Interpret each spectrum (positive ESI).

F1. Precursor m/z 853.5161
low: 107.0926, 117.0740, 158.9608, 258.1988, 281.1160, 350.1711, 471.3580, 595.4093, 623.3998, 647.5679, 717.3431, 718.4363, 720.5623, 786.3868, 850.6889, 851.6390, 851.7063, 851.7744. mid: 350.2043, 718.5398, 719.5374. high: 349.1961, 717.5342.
Ion formula probably C48H79KO8P+. This ion alone may not settle the call. Eluted at 12.0 min.

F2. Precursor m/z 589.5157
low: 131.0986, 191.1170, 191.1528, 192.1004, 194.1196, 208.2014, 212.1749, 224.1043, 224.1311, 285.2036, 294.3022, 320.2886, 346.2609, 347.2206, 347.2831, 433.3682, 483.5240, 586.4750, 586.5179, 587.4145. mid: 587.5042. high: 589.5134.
Reads as inorganic or metal-containing ion. This scan alone may not settle the call. Estimated probability 0.72. Eluted at 10.5 min.

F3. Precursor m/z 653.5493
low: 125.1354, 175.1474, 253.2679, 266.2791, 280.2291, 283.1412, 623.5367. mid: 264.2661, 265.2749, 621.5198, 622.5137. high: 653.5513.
Precursor loses CH2O to 623.5367, CH5N to 622.5137. No formula scored well. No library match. Eluted at 11.6 min.

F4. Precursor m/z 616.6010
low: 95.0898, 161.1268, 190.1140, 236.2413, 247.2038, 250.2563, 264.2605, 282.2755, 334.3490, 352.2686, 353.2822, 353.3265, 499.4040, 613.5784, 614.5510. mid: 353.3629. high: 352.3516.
Ion formula probably C41H78NO2+. This ion alone may not settle the call. Much of the strong signal is not assigned to this ion. Eluted at 11.0 min.

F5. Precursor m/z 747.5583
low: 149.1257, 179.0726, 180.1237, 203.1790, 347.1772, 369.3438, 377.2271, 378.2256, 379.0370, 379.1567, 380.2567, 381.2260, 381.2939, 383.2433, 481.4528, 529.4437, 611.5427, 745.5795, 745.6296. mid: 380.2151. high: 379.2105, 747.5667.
No formula scored well. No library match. Eluted at 11.8 min.

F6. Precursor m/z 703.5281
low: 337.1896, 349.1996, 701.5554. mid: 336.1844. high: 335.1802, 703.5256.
Candidate ion formulas, none certain: C39H76O8P+ (91% of fragment height). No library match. Eluted at 11.0 min.

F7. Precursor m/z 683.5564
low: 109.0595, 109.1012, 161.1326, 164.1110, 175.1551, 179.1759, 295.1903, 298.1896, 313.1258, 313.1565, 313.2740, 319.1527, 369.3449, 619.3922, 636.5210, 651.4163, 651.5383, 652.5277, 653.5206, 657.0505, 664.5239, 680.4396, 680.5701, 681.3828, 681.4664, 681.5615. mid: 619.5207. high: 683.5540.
Precursor loses CH4O to 651.5383. No formula scored well. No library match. Eluted at 11.0 min.

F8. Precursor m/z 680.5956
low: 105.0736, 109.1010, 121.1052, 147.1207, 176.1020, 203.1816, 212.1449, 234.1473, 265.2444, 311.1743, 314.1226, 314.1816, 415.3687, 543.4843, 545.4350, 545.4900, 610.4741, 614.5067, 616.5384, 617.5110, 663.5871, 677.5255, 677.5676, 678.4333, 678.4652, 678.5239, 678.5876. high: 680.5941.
Ion formula probably C45H78NO3+. This ion alone may not settle the call. Eluted at 10.6 min.

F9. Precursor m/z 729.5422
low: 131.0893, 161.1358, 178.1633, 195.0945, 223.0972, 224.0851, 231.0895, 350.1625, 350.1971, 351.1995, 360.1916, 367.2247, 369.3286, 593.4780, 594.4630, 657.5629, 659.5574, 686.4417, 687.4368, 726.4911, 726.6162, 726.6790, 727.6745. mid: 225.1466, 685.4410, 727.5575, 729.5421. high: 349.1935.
Candidate ion formulas, none certain: C41H78O8P+ (64% of fragment height). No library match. Eluted at 11.5 min.

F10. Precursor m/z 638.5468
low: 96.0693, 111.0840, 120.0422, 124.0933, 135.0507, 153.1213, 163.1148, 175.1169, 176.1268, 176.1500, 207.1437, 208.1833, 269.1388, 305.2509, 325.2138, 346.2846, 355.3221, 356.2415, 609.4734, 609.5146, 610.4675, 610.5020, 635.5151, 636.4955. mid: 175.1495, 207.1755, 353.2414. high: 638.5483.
Ion formula probably C40H73NNaO3+. This ion alone may not settle the call. Eluted at 10.5 min.

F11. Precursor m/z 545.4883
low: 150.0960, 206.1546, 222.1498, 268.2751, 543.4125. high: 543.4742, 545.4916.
Candidate ion formulas, none certain: C31H65N2O5+ (74% of fragment height). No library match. Eluted at 10.6 min.

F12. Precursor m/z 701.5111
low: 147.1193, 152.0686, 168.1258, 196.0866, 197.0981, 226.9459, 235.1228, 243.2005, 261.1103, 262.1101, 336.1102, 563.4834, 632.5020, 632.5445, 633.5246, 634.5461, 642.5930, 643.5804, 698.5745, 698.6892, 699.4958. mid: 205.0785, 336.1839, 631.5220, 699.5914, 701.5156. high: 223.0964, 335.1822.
Candidate ion formulas, none certain: C39H74O8P+ (78% of fragment height). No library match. Eluted at 10.6 min.

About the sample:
Source given for the study: animalia
Acquired on: maXis
Preparation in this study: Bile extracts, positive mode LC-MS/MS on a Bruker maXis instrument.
Method: positive mode LC-MS/MS, maXis
Material: bile
Study: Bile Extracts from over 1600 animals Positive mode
Tags: Bile Acids, Animals, Bile Salts
